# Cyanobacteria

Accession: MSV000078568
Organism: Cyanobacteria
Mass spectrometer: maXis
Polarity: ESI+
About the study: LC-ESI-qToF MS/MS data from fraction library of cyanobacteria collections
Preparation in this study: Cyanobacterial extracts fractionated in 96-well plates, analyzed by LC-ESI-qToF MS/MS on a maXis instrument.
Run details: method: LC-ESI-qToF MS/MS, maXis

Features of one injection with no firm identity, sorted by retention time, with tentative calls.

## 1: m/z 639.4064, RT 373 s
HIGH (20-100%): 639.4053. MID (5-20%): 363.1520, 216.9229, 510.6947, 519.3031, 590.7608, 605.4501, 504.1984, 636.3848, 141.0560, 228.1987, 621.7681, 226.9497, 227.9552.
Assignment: Ion formula probably C33H60NaO10+. Another ion of the same compound would help confirm this.

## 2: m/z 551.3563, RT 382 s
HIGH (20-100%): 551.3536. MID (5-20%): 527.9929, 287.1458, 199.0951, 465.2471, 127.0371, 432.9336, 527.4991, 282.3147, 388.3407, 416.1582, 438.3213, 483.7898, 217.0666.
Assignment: Ion formula probably C29H52NaO8+. Another ion of the same compound would help confirm this.

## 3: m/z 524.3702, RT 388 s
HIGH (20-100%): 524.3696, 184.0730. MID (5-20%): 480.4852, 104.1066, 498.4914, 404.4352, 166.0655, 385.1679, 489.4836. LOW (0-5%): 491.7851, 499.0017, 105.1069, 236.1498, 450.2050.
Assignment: Ion formula probably C26H55NO7P+.

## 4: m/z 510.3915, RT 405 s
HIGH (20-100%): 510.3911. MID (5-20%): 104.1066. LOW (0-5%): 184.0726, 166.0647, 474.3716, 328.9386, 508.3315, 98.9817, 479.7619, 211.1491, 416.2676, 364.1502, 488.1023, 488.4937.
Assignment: A weak lead: LPC O-18:0, C26H56NO6P, [M+H]+.

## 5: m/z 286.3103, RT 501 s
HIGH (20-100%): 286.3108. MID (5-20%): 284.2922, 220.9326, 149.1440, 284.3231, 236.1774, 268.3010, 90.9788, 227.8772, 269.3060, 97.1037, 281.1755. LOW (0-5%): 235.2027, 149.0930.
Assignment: Ion formula probably C18H40NO+.

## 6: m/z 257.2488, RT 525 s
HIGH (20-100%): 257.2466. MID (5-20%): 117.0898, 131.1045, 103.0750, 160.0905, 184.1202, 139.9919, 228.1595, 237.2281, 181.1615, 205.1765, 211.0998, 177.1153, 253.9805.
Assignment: Ion formula probably C16H33O2+.

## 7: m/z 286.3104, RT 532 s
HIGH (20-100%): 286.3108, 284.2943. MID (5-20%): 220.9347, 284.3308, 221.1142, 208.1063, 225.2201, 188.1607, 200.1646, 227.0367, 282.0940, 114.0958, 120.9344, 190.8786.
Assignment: Ion formula probably C18H40NO+.

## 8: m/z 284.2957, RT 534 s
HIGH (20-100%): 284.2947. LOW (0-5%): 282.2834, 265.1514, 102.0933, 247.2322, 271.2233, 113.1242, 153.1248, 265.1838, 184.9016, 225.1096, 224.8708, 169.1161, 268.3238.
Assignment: Ion formula probably C18H38NO+. This scan alone may not settle the call.
